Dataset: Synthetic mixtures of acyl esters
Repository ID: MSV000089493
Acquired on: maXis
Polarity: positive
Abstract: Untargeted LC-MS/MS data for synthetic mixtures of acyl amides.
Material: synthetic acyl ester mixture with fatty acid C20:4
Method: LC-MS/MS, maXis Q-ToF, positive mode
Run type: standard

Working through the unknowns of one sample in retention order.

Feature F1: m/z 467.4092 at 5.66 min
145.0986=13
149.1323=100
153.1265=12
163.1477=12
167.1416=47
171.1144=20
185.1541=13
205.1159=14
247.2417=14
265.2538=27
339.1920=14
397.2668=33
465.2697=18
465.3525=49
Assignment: [M+H]+ of C29H54O4; probably 3-hydroxy undecanoic acid-C18:1, CCCCCCCCC=CCCCCCCCC(=O)OC(CCCCCCCC)CC(=O)O or a near isomer.

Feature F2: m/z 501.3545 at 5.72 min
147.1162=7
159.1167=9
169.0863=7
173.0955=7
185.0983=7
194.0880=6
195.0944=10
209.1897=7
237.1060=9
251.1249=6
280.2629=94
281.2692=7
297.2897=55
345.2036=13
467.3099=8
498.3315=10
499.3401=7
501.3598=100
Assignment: By mass alone: 147.1162 C11H15+.

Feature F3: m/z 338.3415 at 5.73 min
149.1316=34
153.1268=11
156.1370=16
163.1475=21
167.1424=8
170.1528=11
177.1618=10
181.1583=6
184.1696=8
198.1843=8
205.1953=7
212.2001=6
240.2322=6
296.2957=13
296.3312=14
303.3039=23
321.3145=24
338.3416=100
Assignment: A weak lead: FA 22:1 amide, C22H43NO, [M+H]+. Confidence 0.55.
Peaks:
  153.1268: C10H17O+
  156.1370: C9H18NO+
  163.1475: C12H19+
  167.1424: C11H19O+
  170.1528: C10H20NO+
  181.1583: C12H21O+
  184.1696: C11H22NO+
  198.1843: C12H24NO+
  212.2001: C13H26NO+
  240.2322: C15H30NO+ (C7H14 lost)
  296.3312: C20H42N+ (C2H2O lost)
  303.3039: C22H39+ (H2O + NH3 lost)
  321.3145: C22H41O+ (NH3 lost)
  338.3416: C22H44NO+ precursor

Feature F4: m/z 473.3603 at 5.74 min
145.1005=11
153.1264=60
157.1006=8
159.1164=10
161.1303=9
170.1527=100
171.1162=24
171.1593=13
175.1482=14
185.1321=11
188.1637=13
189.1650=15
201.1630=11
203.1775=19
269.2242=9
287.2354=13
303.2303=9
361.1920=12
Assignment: Best ion formula, uncertain: C30H49O4+. A better scan would help confirm this.

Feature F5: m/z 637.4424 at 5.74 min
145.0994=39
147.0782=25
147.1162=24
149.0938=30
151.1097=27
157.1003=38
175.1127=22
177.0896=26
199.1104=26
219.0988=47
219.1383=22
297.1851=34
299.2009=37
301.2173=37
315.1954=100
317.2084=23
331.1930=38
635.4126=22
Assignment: By mass alone: 147.1162 C11H15+.

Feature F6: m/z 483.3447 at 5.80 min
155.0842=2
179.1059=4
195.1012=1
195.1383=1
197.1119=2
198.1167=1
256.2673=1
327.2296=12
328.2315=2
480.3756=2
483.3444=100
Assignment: Best ion formula, uncertain: C29H48NaO4+. Confidence 0.78.
Peaks:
  155.0842: C12H11+
  179.1059: C11H15O2+
  195.1012: C11H15O3+
  483.3444: C29H48NaO4+ precursor
Possible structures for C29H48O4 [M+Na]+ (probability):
  CCC=CCC=CCC=CCC=CCCCCCCC(=O)OC(CCCC)CCCC(=O)O, p=0.20
  none of these, p=0.80

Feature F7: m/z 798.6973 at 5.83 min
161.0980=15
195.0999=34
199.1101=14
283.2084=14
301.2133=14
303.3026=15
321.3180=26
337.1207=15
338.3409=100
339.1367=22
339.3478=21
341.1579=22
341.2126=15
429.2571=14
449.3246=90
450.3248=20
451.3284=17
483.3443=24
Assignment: Best ion formula, uncertain: C51H92NO5+.

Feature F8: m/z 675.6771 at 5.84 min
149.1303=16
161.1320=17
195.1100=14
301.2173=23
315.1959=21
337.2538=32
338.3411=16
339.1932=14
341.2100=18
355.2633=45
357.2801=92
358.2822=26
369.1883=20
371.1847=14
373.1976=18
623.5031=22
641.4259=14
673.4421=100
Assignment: Ion formula C44H87N2O2+; adduct and structure open. A better scan would help confirm this.

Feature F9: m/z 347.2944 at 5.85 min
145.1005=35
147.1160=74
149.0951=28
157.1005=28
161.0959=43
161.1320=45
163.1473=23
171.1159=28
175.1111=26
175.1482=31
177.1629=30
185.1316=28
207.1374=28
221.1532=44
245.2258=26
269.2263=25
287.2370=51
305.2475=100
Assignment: Probably FA 20:4 ester of isopropanol, C23H38O2, as [M+H]+. Confidence 0.75.
Peaks:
  147.1160: C11H15+
  149.0951: C10H13O+
  161.0959: C11H13O+
  163.1473: C12H19+
  171.1159: C13H15+
  175.1111: C12H15O+
  175.1482: C13H19+
  177.1629: C13H21+
  185.1316: C14H17+
  207.1374: C13H19O2+
  221.1532: C14H21O2+
  245.2258: C18H29+
  269.2263: C20H29+ (C3H10O2 lost)
  287.2370: C20H31O+ (C3H8O lost)
  305.2475: C20H33O2+ (C3H6 lost)

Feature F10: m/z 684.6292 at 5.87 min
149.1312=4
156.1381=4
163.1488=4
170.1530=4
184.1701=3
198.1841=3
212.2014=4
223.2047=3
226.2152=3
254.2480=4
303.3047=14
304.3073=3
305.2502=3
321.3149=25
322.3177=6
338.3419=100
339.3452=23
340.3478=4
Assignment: Candidate ion formulas, none certain: C45H82NO3+, score 0.77. If right, neutral C45H78O3, [M+NH4]+. Assuming C45H82NO3+: main product ions: 338.3419 C22H44NO+, 321.3149 C22H41O+, 303.3047 C22H39+.

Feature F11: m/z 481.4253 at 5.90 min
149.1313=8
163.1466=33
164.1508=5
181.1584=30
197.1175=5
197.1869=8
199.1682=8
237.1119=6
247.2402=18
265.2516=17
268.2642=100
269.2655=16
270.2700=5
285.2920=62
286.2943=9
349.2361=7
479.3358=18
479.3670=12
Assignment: Ion formula C30H57O4+; adduct and structure open. A better scan would help confirm this. Much of the strong signal is not assigned to this ion.

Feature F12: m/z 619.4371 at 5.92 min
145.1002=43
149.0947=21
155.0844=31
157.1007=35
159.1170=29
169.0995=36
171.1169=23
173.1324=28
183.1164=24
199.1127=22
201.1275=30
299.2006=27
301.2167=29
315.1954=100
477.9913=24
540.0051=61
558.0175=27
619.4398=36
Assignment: Likely formula C40H58O5 ([M+H]+, ion C40H59O5+). A better scan would help confirm this. Confidence 0.77.
Peaks:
  149.0947: C10H13O+
  155.0844: C12H11+
  171.1169: C13H15+
  173.1324: C13H17+
  183.1164: C14H15+
  201.1275: C14H17O+
  299.2006: C20H27O2+
  315.1954: C20H27O3+
  619.4398: C40H59O5+ precursor

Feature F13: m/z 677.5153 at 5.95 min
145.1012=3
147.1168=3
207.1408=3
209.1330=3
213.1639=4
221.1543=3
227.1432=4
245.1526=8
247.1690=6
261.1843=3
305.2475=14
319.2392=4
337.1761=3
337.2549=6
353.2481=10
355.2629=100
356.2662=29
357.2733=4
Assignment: Best ion formula, uncertain: C44H69O5+. Likely class: Steroids and steroid derivatives. Confidence 0.85.
Peaks:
  213.1639: C16H21+
  245.1526: C16H21O2+
  247.1690: C16H23O2+
  305.2475: C20H33O2+
  355.2629: C24H35O2+

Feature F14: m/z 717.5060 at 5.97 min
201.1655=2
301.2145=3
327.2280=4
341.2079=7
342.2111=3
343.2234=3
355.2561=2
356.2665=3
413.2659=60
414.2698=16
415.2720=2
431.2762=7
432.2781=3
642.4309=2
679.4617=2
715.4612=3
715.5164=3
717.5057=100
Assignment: Likely formula C44H70O6 ([M+Na]+, ion C44H70NaO6+). Likely class: Steroids and steroid derivatives. Another ion of the same compound would help confirm this. Confidence 0.89.
Peaks:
  301.2145: C20H29O2+
  327.2280: C20H32NaO2+
  341.2079: C20H30NaO3+
  343.2234: C20H32NaO3+
  717.5057: C44H70NaO6+ precursor

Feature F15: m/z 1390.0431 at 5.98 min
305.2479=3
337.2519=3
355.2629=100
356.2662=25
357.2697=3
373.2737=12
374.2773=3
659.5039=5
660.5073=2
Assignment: Likely formula C44H70O6 ([2M+H]+, ion C88H141O12+). Likely class: Steroids and steroid derivatives. Another ion of the same compound would help confirm this. Confidence 0.89.
Peaks:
  355.2629: C24H35O2+
  373.2737: C24H37O3+
